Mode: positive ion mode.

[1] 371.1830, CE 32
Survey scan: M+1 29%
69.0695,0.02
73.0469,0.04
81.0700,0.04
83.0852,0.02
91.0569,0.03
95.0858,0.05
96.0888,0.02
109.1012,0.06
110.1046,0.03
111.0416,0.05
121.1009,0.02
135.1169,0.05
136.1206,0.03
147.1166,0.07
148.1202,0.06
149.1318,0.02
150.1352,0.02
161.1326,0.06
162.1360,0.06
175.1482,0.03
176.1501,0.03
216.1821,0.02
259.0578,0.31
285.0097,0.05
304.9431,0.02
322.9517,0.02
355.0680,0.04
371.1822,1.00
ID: Best ion formula, uncertain: C20H28NaO5+. Elutes at 887 s.
Peak formulas, by exact mass: 69.0695 C5H9+; 81.0700 C6H9+; 83.0852 C6H11+; 95.0858 C7H11+; 109.1012 C8H13+; 111.0416 C4H8NaO2+; 121.1009 C9H13+; 135.1169 C10H15+; 147.1166 C11H15+; 149.1318 C11H17+; 161.1326 C12H17+; 175.1482 C13H19+; 259.0578 C12H12NaO5+; 371.1822 C20H28NaO5+ precursor

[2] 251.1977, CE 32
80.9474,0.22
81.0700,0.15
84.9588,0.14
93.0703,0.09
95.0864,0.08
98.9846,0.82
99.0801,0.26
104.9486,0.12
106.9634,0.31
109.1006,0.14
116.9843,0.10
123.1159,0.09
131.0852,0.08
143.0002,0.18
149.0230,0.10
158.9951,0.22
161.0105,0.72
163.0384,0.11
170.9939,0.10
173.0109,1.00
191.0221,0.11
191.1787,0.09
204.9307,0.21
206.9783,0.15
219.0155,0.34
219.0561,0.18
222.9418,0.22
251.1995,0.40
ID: Fragments with one fitting formula: 99.0801 C6H11O+. No confident formula. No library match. The spectrum may be mixed. Elutes at 888 s.

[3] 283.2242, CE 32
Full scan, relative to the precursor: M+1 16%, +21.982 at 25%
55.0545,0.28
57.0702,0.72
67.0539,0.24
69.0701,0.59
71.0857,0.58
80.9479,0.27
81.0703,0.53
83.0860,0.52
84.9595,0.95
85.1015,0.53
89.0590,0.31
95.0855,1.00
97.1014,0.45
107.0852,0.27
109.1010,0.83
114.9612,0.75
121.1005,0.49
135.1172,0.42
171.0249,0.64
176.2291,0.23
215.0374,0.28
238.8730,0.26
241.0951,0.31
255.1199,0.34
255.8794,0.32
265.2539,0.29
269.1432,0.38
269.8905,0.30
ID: Fragments with one fitting formula: 85.1015 C6H13+, 83.0860 C6H11+, 81.0703 C6H9+, 71.0857 C5H11+, 69.0701 C5H9+, 67.0539 C5H7+, 57.0702 C4H9+, 55.0545 C4H7+. No confident formula. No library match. Elutes at 889 s.

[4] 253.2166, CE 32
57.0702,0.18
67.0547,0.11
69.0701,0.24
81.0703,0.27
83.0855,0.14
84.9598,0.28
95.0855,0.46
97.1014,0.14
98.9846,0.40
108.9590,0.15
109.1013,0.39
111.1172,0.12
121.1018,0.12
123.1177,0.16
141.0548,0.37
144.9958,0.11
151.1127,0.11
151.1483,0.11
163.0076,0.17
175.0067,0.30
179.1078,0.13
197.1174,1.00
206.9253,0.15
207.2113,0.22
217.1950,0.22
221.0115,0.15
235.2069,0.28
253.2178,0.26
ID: Best ion formula, uncertain: C16H29O2+. The call may need more than this one scan. The spectrum may be mixed. Elutes at 889 s.

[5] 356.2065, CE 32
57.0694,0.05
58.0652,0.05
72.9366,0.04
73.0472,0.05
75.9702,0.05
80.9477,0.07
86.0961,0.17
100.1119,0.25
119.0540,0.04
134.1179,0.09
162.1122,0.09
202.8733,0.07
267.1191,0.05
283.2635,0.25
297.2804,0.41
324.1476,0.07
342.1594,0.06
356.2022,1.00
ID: Fragments with one fitting formula: 134.1179 C6H16NO2+, 100.1119 C6H14N+, 86.0961 C5H12N+, 58.0652 C3H8N+, 57.0694 C4H9+. Commonly read as 86.0961 (leucine or isoleucine immonium), though other structures fit. No confident formula. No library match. Elutes at 890 s.

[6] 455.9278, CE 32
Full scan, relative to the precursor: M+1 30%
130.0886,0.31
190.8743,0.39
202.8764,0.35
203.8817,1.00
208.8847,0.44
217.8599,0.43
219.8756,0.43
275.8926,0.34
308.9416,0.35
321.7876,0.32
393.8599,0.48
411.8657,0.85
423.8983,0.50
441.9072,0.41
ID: Reads as inorganic or metal-containing ion. Elutes at 890 s.

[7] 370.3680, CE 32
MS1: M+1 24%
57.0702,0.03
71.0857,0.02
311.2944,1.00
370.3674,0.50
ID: [M]+ of C23H48NO2; probably Choline stearate, CCCCCCCCCCCCCCCCCC(=O)OCC[N+](C)(C)C or a near isomer. Class: Organonitrogen compounds. Elutes at 891 s.
Structure candidates for C23H48NO2 [M]+, most likely first: 79% Choline stearate, CCCCCCCCCCCCCCCCCC(=O)OCC[N+](C)(C)C; 21% other
Peak formulas, by exact mass: 311.2944 C20H39O2+ loss of C3H9N; 370.3674 C23H48NO2+ precursor

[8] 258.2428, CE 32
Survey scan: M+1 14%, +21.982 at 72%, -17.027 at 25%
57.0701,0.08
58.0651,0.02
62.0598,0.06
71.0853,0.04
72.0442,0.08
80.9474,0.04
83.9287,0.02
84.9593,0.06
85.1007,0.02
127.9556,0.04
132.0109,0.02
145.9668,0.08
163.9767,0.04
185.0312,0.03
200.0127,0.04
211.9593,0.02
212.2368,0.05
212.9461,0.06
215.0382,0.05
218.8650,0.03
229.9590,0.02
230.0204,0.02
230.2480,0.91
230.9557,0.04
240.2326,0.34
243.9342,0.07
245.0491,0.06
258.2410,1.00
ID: Mass differences fit H2O to 240.2326, CO to 230.2480. Ranked ion formulas (unconfirmed): C15H32NO2+, score 0.96. The first would be C15H31NO2 as [M+H]+. Under C15H32NO2+: main product ions: 240.2326 C15H30NO+, 230.2480 C14H32NO+, 212.2368 C14H30N+, 72.0442 C3H6NO+, 62.0598 C2H8NO+, 57.0701 C4H9+. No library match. Elutes at 891 s.

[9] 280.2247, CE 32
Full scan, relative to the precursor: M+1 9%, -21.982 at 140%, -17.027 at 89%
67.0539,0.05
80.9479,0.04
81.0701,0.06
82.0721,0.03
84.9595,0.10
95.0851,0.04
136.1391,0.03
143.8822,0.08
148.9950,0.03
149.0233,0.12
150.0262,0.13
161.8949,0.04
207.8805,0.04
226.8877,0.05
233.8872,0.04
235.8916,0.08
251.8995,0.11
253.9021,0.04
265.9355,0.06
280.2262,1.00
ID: The ion is C15H31NNaO2+. Another ion of the same compound would help confirm this. Elutes at 891 s.

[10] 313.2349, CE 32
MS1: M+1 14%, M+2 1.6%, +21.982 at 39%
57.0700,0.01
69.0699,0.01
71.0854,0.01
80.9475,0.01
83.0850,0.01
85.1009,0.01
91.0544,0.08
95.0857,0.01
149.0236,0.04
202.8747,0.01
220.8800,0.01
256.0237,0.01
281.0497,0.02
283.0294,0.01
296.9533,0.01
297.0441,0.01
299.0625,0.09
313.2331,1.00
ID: Fragments with one fitting formula: 95.0857 C7H11+, 91.0544 C7H7+, 85.1009 C6H13+, 83.0850 C6H11+, 71.0854 C5H11+, 69.0699 C5H9+, 57.0700 C4H9+. Commonly read as 91.0544 (benzyl or tropylium), though other structures fit. No confident formula. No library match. Elutes at 892 s.

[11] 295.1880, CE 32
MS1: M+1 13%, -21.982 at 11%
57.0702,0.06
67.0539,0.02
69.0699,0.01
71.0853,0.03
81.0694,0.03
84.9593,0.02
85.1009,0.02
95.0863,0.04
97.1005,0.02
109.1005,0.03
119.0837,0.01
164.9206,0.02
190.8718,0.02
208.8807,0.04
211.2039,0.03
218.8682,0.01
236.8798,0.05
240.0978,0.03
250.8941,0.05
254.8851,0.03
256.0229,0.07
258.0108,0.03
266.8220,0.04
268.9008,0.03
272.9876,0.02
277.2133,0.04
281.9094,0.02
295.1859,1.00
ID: Reads as inorganic or metal-containing ion. This scan alone may not settle the call. Elutes at 892 s.

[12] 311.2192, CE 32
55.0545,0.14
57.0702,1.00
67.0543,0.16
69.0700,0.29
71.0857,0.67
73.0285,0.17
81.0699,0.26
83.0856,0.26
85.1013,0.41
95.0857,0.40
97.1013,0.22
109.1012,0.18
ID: Best ion formula, uncertain: C16H32NaO4+. Class: Glycerolipids. The spectrum may be mixed. Elutes at 892 s.
Peak formulas, by exact mass: 55.0545 C4H7+; 57.0702 C4H9+; 67.0543 C5H7+; 69.0700 C5H9+; 71.0857 C5H11+; 73.0285 C3H5O2+; 81.0699 C6H9+; 83.0856 C6H11+; 85.1013 C6H13+; 95.0857 C7H11+; 97.1013 C7H13+; 109.1012 C8H13+

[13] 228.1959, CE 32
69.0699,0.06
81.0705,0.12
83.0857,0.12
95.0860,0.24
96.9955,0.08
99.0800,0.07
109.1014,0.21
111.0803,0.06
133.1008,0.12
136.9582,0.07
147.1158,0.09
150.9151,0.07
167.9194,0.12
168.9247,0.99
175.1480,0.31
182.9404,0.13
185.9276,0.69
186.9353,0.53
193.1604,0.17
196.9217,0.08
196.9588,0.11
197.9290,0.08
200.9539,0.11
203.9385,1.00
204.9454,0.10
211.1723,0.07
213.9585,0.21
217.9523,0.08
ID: Best ion formula, uncertain: C13H26NO2+. The call may need more than this one scan. Some main peaks are unassigned, so the spectrum may be mixed. The spectrum may be mixed. Elutes at 893 s.

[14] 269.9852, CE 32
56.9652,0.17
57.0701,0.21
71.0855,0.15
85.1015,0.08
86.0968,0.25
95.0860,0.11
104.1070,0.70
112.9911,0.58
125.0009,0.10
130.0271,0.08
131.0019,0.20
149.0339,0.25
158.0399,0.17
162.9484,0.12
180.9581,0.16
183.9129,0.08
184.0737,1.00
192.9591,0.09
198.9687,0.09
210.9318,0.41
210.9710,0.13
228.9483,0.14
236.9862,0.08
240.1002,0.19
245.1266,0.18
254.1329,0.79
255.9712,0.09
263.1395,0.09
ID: Reads as inorganic or metal-containing ion. This scan alone may not settle the call. The spectrum may be mixed. Elutes at 893 s.

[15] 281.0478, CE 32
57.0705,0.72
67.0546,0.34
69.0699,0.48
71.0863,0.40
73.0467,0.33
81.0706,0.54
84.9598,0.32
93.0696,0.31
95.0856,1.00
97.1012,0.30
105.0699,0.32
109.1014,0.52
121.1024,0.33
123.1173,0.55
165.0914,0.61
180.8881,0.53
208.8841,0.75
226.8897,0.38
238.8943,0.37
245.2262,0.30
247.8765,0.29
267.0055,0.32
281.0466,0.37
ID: Reads as inorganic or metal-containing ion. This scan alone may not settle the call. The spectrum may be mixed. Elutes at 893 s.

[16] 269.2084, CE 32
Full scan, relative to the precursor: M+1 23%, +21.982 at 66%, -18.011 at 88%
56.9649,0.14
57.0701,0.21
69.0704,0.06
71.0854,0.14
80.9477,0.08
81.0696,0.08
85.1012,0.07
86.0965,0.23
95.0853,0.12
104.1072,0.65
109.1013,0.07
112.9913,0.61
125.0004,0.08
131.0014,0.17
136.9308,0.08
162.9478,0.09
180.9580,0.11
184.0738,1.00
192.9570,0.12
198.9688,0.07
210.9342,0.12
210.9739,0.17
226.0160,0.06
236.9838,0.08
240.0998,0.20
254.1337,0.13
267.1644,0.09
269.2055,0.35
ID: Fragments with one fitting formula: 104.1072 C5H14NO+, 85.1012 C6H13+, 71.0854 C5H11+, 69.0704 C5H9+, 57.0701 C4H9+. Commonly read as 104.1072 (choline), though other structures fit. No confident formula. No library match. Elutes at 893 s.

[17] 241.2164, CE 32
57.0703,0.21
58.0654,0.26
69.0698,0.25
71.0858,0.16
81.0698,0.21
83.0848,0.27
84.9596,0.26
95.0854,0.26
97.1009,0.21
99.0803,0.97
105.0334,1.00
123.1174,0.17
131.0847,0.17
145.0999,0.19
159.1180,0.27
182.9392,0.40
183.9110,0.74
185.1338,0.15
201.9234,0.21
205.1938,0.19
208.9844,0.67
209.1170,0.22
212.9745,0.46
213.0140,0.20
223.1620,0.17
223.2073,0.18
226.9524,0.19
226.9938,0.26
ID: Likely formula C15H28O2 ([M+H]+, ion C15H29O2+). The spectrum may be mixed. Elutes at 896 s.

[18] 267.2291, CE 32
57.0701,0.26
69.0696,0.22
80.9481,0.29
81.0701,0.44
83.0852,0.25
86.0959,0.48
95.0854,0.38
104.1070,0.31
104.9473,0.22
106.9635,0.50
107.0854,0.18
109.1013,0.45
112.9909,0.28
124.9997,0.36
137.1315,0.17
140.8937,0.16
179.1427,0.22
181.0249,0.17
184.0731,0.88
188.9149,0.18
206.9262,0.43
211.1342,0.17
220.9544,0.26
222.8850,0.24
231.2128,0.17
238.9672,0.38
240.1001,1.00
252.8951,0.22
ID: Fragments with one fitting formula: 104.1070 C5H14NO+, 57.0701 C4H9+. Commonly read as 104.1070 (choline), though other structures fit. No confident formula. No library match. The spectrum may be mixed. Elutes at 896 s.

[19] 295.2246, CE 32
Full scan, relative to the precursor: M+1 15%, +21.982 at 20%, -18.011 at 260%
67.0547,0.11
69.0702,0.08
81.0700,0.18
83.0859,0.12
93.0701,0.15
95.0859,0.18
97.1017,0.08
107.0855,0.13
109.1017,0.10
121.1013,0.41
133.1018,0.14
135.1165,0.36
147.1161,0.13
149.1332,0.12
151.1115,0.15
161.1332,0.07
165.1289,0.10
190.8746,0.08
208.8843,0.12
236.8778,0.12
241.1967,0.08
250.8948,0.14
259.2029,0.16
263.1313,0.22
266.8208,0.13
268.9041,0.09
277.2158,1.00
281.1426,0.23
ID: Mass differences fit 2 H2O to 259.2029. Fragments with one fitting formula: 151.1115 C10H15O+, 135.1165 C10H15+, 97.1017 C7H13+, 95.0859 C7H11+, 93.0701 C7H9+, 83.0859 C6H11+, 81.0700 C6H9+, 69.0702 C5H9+, 67.0547 C5H7+. No confident formula. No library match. Elutes at 897 s.

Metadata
Sample origin: Homo sapiens
MS platform: Thermo Q Exactive HF-X Orbitrap
Run type: standard
Material: NIST SRM 1950 blood plasma
This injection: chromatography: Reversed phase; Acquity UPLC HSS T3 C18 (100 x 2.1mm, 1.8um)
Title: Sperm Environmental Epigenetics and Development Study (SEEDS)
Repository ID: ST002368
